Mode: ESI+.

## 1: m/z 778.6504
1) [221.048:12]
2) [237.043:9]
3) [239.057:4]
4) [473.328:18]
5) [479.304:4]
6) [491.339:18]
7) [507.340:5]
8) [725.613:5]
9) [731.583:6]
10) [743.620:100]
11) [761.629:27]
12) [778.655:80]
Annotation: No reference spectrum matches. No formula scored well. Neutral losses: NH3 to 761.629, H2O + NH3 to 743.620. Retention time: 15.8 min.

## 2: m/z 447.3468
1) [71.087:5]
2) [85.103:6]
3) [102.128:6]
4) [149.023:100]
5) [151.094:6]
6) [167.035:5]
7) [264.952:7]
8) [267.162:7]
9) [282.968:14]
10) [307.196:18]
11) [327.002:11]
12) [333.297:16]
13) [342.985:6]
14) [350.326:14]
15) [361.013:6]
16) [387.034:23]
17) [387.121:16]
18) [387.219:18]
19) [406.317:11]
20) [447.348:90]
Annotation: C28H47O4+; most likely C28H46O4 as [M+H]+. No structure assigned. Retention time: 14.7 min.

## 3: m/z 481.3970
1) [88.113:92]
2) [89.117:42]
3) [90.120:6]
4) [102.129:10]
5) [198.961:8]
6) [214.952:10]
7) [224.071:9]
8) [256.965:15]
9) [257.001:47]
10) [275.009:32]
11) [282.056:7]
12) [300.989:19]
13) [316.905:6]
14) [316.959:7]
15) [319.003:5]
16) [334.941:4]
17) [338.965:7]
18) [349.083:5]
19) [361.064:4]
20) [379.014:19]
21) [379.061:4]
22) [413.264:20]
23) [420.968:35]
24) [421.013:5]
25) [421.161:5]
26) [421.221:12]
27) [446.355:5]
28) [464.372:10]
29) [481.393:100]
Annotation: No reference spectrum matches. No formula scored well. Neutral losses: NH3 to 464.372. Fragments with one fitting formula: 102.129 C6H16N+, 88.113 C5H14N+. Retention time: 14.3 min.

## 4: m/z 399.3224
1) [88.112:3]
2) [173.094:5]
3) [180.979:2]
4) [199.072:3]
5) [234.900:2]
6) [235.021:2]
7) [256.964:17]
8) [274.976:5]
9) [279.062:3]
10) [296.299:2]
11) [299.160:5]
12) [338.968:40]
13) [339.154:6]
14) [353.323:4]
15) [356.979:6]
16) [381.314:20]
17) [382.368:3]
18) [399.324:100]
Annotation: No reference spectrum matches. No formula scored well. Neutral losses: H2O to 381.314. Fragments with one fitting formula: 88.112 C5H14N+. Retention time: 17.3 min.

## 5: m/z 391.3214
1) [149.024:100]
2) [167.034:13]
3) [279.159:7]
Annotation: C25H43O3+; most likely C25H42O3 as [M+H]+. No structure assigned. Retention time: 17.1 min.

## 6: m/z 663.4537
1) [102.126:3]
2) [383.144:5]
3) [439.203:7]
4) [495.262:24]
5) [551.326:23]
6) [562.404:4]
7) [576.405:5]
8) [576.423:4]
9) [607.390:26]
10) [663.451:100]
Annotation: Likely Tris(2,4-di-tert-butylphenyl)phosphate, CC(C)(C)c1ccc(OP(=O)(Oc2ccc(C(C)(C)C)cc2C(C)(C)C)Oc2ccc(C(C)(C)C)cc2C(C)(C)C)c(C(C)(C)C)c1 or a close isomer (C42H63O4P, [M+H]+). Class: Organic phosphoric acids and derivatives. Retention time: 17.4 min.
Ranked candidates for C42H63O4P [M+H]+: Tris(2,4-di-tert-butylphenyl)phosphate, CC(C)(C)c1ccc(OP(=O)(Oc2ccc(C(C)(C)C)cc2C(C)(C)C)Oc2ccc(C(C)(C)C)cc2C(C)(C)C)c(C(C)(C)C)c1 (0.19); tris(3,5-ditert-butylphenyl) phosphate, CC(C)(C)c1cc(OP(=O)(Oc2cc(C(C)(C)C)cc(C(C)(C)C)c2)Oc2cc(C(C)(C)C)cc(C(C)(C)C)c2)cc(C(C)(C)C)c1 (0.08); tris(2,5-ditert-butylphenyl) phosphate, CC(C)(C)c1ccc(C(C)(C)C)c(OP(=O)(Oc2cc(C(C)(C)C)ccc2C(C)(C)C)Oc2cc(C(C)(C)C)ccc2C(C)(C)C)c1 (0.06); tris(3,4-ditert-butylphenyl) phosphate, CC(C)(C)c1ccc(OP(=O)(Oc2ccc(C(C)(C)C)c(C(C)(C)C)c2)Oc2ccc(C(C)(C)C)c(C(C)(C)C)c2)cc1C(C)(C)C (0.05); tris(2,3-ditert-butylphenyl) phosphate, CC(C)(C)c1cccc(OP(=O)(Oc2cccc(C(C)(C)C)c2C(C)(C)C)Oc2cccc(C(C)(C)C)c2C(C)(C)C)c1C(C)(C)C (0.04); other (0.58)
Assigned peaks: 383.144: C22H24O4P+; 439.203: C26H32O4P+; 551.326: C34H48O4P+ loss of C8H16; 607.390: C38H56O4P+ loss of C4H8; 663.451: C42H64O4P+ precursor

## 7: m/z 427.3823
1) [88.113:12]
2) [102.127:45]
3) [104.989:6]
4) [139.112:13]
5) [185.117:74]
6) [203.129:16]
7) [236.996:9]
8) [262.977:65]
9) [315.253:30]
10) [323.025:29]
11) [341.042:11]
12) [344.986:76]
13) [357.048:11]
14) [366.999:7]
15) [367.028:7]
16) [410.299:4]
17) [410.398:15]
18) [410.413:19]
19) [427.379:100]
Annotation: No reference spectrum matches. No formula scored well. Fragments with one fitting formula: 102.127 C6H16N+, 88.113 C5H14N+. Retention time: 16.6 min.

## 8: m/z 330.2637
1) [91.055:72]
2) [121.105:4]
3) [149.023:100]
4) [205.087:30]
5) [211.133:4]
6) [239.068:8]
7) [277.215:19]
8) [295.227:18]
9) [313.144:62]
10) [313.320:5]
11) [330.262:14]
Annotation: Ion formula C18H36NO4+; adduct and structure open. Retention time: 18.6 min.

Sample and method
Species: Rattus norvegicus
Study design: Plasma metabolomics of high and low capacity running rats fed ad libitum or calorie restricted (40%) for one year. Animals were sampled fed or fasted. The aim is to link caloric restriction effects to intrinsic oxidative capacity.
Run details: time: 52 weeks of diet; material: plasma; feeding state: Fed; method: reversed phase LC-QTOF; treatment: caloric restriction 40%; genotype: low capacity runner
Data set: Metabolomics Workbench ST000758 - GNPS - Effects of caloric restriction in HCR/LCR rats
Repository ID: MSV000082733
